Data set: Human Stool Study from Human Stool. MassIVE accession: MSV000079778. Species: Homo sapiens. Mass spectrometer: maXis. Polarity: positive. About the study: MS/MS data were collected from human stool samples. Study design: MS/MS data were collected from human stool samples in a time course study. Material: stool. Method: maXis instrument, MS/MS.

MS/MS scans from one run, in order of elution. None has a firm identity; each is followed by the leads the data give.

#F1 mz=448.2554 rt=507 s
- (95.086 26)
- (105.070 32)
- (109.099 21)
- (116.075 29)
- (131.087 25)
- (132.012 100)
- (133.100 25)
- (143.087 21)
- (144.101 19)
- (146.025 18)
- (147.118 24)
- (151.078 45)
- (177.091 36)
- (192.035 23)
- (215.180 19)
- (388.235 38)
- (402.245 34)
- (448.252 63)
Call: Precursor loses C2H4O2 to 388.235. Low-mass fragments fit 95.086 C7H11+.

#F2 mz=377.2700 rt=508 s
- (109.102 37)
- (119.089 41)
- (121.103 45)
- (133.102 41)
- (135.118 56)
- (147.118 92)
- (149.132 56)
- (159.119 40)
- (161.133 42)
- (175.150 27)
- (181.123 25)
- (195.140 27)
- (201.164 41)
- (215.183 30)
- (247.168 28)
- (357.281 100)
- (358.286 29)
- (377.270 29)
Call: Best ion formula, uncertain: C23H37O4+.

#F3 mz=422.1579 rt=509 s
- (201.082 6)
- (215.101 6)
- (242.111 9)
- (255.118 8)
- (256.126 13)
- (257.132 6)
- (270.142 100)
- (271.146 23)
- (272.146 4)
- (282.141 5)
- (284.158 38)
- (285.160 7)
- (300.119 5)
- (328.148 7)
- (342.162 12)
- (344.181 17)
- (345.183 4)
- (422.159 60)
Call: [M+H]+ of C20H24FN3O4S; a weak lead is CC(C)c1nc(N(C)S(C)(=O)=O)nc(-c2ccc(F)cc2)c1C=CC1OCCO1 or something close to it.

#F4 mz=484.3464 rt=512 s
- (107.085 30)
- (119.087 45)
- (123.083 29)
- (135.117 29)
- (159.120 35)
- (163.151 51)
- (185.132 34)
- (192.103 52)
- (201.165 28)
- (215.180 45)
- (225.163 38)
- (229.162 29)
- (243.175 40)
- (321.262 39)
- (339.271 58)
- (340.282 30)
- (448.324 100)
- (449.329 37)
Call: Ion C30H46NO4+, likely [M+H]+ of C30H45NO4; structure open. This scan alone may not settle the call.

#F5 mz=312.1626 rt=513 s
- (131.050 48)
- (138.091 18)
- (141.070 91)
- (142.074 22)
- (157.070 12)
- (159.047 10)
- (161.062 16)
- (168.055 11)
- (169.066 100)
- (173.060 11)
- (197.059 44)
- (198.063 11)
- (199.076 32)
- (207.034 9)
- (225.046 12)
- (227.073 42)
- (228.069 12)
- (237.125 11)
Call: [M+H]+ of C19H21NO3; best candidate, uncertain: Piperettine, O=C(C=CC=CC=Cc1ccc2c(c1)OCO2)N1CCCCC1. Class: Benzodioxoles.
Structure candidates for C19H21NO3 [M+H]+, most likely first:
Piperettine, O=C(C=CC=CC=Cc1ccc2c(c1)OCO2)N1CCCCC1 (0.67)
other (0.33)

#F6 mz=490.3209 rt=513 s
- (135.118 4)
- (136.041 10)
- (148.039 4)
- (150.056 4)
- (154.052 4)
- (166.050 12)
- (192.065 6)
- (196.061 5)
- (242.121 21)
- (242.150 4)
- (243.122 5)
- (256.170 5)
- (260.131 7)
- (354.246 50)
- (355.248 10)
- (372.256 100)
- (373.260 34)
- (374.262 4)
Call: Ion C28H44NO6+, likely [M+H]+ of C28H43NO6; structure open.

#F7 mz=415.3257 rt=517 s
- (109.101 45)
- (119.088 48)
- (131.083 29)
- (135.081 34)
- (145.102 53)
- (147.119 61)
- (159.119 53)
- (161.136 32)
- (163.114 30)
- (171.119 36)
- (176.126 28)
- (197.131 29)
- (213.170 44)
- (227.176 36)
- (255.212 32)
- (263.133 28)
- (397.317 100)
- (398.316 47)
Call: Composition C27H43O3+; not identified further. This scan alone may not settle the call.

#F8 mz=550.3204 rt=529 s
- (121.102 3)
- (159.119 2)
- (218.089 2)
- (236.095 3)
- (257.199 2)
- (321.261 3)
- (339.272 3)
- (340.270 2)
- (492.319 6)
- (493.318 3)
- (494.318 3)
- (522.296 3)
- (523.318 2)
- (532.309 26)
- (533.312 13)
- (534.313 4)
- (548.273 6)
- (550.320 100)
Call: Ion C31H45NNaO6+, likely [M+Na]+ of C31H45NO6; structure open. Class: Steroids and steroid derivatives. This scan alone may not settle the call.
Structure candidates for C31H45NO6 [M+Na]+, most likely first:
CC(CCC(=O)Nc1ccc(O)c(C(=O)O)c1)C1CCC2C3CCC4CC(O)CCC4(C)C3CC(O)C12C (in silico) (0.12)
CC(CCC(=O)Nc1ccc(O)c(C(=O)O)c1)C1CCC2C3C(O)CC4CC(O)CCC4(C)C3CCC12C (0.04)
other (0.84)
